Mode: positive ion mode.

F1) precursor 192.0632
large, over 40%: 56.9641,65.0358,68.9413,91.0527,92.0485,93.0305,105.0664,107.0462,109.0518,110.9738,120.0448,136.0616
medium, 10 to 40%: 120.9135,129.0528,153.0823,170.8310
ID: Ion formula probably C10H10NO3+. This scan alone may not settle the call. Much of the strong signal is not assigned to this ion. Eluted at 15.6 min.

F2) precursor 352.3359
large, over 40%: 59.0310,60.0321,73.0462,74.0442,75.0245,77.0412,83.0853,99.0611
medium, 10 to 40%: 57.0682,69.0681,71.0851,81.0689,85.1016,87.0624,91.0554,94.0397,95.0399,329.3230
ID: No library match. No formula scored well. By mass alone: 83.0853 C6H11+, 81.0689 C6H9+, 71.0851 C5H11+. Eluted at 15.6 min.

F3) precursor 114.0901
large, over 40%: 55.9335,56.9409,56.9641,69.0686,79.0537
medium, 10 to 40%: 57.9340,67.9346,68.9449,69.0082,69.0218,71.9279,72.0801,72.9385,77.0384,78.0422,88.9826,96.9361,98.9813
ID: Ion C6H12NO+, likely [M+H]+ of C6H11NO; structure open. Much of the strong signal is not assigned to this ion. Eluted at 15.7 min.

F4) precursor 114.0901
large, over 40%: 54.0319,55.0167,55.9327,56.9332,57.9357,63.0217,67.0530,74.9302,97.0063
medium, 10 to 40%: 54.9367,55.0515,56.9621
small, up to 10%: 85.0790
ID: Composition C6H12NO+; not identified further. This scan alone may not settle the call. Much of the strong signal is not assigned to this ion. Eluted at 15.7 min.

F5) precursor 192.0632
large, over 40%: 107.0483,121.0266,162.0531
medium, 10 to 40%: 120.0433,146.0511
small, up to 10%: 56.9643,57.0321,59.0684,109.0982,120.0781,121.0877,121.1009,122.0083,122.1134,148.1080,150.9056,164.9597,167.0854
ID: Ion formula probably C10H10NO3+. Confidence 0.59. Eluted at 15.7 min.
Peaks: 57.0321 C3H5O+ | 107.0483 C7H7O+ (C3H3NO2 lost) | 120.0433 C7H6NO+ (C3H4O2 lost) | 121.0266 C7H5O2+ (C3H5NO lost) | 162.0531 C9H8NO2+ (CH2O lost)

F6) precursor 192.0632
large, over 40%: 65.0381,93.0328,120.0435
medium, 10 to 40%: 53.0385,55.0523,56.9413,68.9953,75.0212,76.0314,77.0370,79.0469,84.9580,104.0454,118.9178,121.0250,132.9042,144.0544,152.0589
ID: Ion formula probably C10H10NO3+. Confidence 0.57. Eluted at 15.7 min.
Peaks: 53.0385 C4H5+ | 65.0381 C5H5+ | 77.0370 C6H5+ | 93.0328 C6H5O+ (C4H5NO2 lost) | 120.0435 C7H6NO+ (C3H4O2 lost)

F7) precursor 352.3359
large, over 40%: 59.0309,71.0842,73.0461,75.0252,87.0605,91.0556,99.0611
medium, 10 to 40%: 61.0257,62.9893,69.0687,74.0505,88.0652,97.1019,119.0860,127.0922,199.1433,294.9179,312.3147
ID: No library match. No formula scored well. By mass alone: 71.0842 C5H11+, 69.0687 C5H9+. Eluted at 15.8 min.

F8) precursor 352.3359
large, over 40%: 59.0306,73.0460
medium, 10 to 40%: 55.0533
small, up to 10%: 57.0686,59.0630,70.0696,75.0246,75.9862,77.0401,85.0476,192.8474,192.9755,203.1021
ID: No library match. No formula scored well. By mass alone: 57.0686 C4H9+, 55.0533 C4H7+. Eluted at 15.8 min.

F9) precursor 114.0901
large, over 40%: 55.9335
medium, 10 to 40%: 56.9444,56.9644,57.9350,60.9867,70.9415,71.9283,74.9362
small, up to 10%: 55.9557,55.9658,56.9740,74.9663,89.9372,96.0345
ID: Reads as inorganic or metal-containing ion. Confidence 0.80. Eluted at 15.8 min.

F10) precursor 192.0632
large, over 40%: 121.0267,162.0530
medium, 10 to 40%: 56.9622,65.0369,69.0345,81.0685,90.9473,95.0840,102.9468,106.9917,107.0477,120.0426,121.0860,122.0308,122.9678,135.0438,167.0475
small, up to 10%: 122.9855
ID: Ion C10H10NO3+, likely [M+H]+ of C10H9NO3; structure open. This scan alone may not settle the call. Confidence 0.74. Eluted at 15.8 min.
Peaks: 107.0477 C7H7O+ (C3H3NO2 lost) | 120.0426 C7H6NO+ (C3H4O2 lost) | 121.0267 C7H5O2+ (C3H5NO lost) | 135.0438 C8H7O2+ (C2H3NO lost) | 162.0530 C9H8NO2+ (CH2O lost)

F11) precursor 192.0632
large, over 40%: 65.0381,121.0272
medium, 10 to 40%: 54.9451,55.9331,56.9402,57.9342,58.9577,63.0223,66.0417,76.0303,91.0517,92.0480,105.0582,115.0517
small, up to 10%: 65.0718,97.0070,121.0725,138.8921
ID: Ion C10H10NO3+, likely [M+H]+ of C10H9NO3; structure open. This scan alone may not settle the call. Confidence 0.76. Eluted at 15.8 min.
Peaks: 63.0223 C5H3+ | 65.0381 C5H5+ | 76.0303 C6H4+• | 92.0480 C6H6N+ | 121.0272 C7H5O2+ (C3H5NO lost)

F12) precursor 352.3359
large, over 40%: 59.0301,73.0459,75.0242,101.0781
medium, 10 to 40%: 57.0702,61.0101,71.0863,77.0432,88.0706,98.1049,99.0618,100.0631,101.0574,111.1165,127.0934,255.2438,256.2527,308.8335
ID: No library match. No formula scored well. By mass alone: 111.1165 C8H15+, 57.0702 C4H9+. Eluted at 15.9 min.

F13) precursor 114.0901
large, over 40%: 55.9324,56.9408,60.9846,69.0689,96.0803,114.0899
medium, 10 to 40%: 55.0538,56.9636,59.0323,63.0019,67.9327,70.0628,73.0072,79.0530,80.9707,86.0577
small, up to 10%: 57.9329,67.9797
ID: Ion C6H12NO+, likely [M+H]+ of C6H11NO; structure open. Much of the strong signal is not assigned to this ion. Eluted at 15.9 min.

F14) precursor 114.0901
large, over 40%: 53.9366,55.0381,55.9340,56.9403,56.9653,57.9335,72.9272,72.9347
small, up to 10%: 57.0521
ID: Composition C6H12NO+; not identified further. This scan alone may not settle the call. Much of the strong signal is not assigned to this ion. Eluted at 15.9 min.

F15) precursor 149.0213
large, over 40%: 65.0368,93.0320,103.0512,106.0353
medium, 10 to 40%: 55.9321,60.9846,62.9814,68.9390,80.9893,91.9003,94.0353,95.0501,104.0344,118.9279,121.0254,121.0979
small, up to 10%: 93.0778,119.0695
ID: Composition C8H5O3+; not identified further. This scan alone may not settle the call. Much of the strong signal is not assigned to this ion. Eluted at 15.9 min.

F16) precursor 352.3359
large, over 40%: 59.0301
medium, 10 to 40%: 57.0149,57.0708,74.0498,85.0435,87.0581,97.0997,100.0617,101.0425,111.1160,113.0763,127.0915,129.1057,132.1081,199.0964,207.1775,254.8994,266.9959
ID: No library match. No formula scored well. By mass alone: 111.1160 C8H15+, 97.0997 C7H13+. Eluted at 16.0 min.

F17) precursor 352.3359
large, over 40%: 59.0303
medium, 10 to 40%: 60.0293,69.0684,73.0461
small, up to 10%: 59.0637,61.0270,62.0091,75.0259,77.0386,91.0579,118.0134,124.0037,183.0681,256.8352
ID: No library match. No formula scored well. By mass alone: 77.0386 C6H5+, 69.0684 C5H9+, 61.0270 C2H5O2+. Eluted at 16.0 min.

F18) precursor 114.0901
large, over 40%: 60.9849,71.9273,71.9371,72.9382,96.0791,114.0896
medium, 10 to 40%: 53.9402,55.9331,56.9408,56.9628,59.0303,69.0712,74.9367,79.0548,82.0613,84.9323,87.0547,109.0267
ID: Ion formula probably C6H12NO+. Much of the strong signal is not assigned to this ion. Eluted at 16.0 min.

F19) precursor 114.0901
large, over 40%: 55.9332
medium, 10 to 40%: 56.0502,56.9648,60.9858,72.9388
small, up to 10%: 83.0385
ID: Reads as inorganic or metal-containing ion. Confidence 0.80. Eluted at 16.0 min.

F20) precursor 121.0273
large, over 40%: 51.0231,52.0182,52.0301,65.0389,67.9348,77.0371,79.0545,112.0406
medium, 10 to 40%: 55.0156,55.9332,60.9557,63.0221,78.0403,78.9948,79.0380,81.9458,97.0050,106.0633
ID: Ion formula probably C7H5O2+. Much of the strong signal is not assigned to this ion. Eluted at 16.0 min.

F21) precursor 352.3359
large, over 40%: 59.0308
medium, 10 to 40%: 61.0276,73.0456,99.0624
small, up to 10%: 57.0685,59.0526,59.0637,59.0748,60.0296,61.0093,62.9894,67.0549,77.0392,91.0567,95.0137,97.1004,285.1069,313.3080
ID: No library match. No formula scored well. By mass alone: 97.1004 C7H13+, 61.0276 C2H5O2+, 57.0685 C4H9+. Eluted at 16.1 min.

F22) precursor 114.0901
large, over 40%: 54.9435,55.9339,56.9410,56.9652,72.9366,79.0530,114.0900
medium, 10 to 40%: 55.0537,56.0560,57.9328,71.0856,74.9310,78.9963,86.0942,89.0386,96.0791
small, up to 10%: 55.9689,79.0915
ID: Composition C6H12NO+; not identified further. This scan alone may not settle the call. Much of the strong signal is not assigned to this ion. Eluted at 16.1 min.

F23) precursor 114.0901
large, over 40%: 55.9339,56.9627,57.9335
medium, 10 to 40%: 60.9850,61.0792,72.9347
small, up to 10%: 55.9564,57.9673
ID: Reads as inorganic or metal-containing ion. Confidence 0.80. Eluted at 16.1 min.

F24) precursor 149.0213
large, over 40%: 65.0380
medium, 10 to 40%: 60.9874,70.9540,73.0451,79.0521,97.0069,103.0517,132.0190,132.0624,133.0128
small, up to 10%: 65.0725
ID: Ion formula probably C8H5O3+. This scan alone may not settle the call. Eluted at 16.1 min.

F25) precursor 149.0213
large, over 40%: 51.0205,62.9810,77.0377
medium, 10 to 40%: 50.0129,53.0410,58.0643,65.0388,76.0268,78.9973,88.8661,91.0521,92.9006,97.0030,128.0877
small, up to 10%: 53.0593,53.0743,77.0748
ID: Ion formula probably C8H5O3+. This scan alone may not settle the call. Much of the strong signal is not assigned to this ion. Eluted at 16.2 min.

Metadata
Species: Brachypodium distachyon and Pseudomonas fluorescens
Mass spectrometer: 6520 Quadrupole Time-of-Flight LC/MS
Run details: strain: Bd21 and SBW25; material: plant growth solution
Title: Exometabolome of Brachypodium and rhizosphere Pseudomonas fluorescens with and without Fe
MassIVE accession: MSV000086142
